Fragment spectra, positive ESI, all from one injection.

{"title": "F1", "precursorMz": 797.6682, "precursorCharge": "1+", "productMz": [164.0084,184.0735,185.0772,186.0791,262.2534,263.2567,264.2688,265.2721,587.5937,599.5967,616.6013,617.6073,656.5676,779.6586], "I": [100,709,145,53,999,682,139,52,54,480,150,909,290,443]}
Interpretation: Mass differences fit H2O to 779.6586, C6H12O6 to 617.6073. No formula scored well. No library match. RT = 19.7 min

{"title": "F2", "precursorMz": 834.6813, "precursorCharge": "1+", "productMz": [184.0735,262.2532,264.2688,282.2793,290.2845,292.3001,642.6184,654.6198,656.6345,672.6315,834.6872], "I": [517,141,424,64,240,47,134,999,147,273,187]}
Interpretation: Mass differences fit C6H10O5 to 672.6315, C6H12O6 to 654.6198. No formula scored well. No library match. RT = 19.8 min

{"title": "F3", "precursorMz": 850.6679, "precursorCharge": "1+", "productMz": [184.0736,423.3839,709.6138,850.6605], "I": [999,66,314,214], "label": ["","C27H51O3+","","precursor"]}
Interpretation: Likely formula C50H92NO7P ([M+H]+, ion C50H93NO7P+). Class: Glycerophospholipids. RT = 19.8 min

{"title": "F4", "precursorMz": 565.5542, "precursorCharge": "1+", "productMz": [57.0345,57.0709,71.0863,85.1021,99.1175,100.9950,120.9185,170.8779,484.3244,565.5588], "I": [286,522,682,437,70,42,41,41,49,999], "label": ["C3H5O+","C4H9+","C5H11+","C6H13+","C7H15+","","","","","precursor"]}
Interpretation: Tentative composition C37H73O3+. This ion alone may not settle the call. RT = 19.9 min

{"title": "F5", "precursorMz": 786.6829, "precursorCharge": "1+", "productMz": [184.0735,284.2950,340.2929,367.3209,368.3244,390.2769,391.2805,392.2832,395.3523,396.3558,397.3588,606.6190,624.6296,645.6166], "I": [211,122,109,100,167,181,285,144,512,999,681,939,745,598], "label": ["","C18H38NO+","","C23H43O3+","","C24H38O4+•","","","C25H47O3+","","","C40H80NO2+","C40H82NO3+","C43H81O3+"]}
Interpretation: Ion formula C46H92NO8+; adduct and structure open. Class: Sphingolipids. RT = 20.2 min

{"title": "F6", "precursorMz": 640.6242, "precursorCharge": "1+", "productMz": [60.0453,126.0451,264.2700,282.2798,300.2908,318.3028,604.6051,622.5189,622.6136,640.6264], "I": [139,43,61,216,187,148,44,55,999,308], "label": ["C2H6NO+","","C18H34N+","C18H36NO+","C18H38NO2+","","C40H78NO2+ (loss of 2 H2O)","","C40H80NO3+ (loss of H2O)","precursor"]}
Interpretation: Likely the lipid Cer 40:0;O3 (C40H81NO4, [M+H]+). RT = 20.2 min

{"title": "F7", "precursorMz": 758.6070, "precursorCharge": "1+", "productMz": [57.0344,57.0708,71.0863,85.1018,97.1017,184.0735,340.2929,367.3208,368.3242,369.3312,370.3397,371.3426,619.6025], "I": [43,73,93,78,40,484,45,67,117,119,103,70,999], "label": ["C3H5O+","C4H9+","C5H11+","C6H13+","C7H13+","","","C23H43O3+","","","","","C41H79O3+"]}
Interpretation: Tentative composition C43H85NO7P+. RT = 20.2 min

{"title": "F8", "precursorMz": 810.6371, "precursorCharge": "1+", "productMz": [184.0733,247.2420,252.2685,264.2686,282.2791,384.3835,390.2761,393.3358,421.3674,618.6183,630.6185,632.6337,648.6288], "I": [92,59,89,922,56,116,71,50,250,154,999,154,284], "label": ["","C18H31+","C17H34N+","C18H34N+","C18H36NO+","C24H50NO2+","C20H41NO4P+","C25H45O3+","C27H49O3+","C41H80NO2+","C42H80NO2+","C42H82NO2+","C42H82NO3+"]}
Interpretation: Ion formula C47H89NO7P+; adduct and structure open. Class: Glycerophospholipids. This scan alone may not settle the call. RT = 20.3 min

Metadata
Species: Mus musculus
MS platform: Q Exactive
Material: whole brain
Extract: chloroform lipid extract, 3x diluted
Genotype: wild type
Project: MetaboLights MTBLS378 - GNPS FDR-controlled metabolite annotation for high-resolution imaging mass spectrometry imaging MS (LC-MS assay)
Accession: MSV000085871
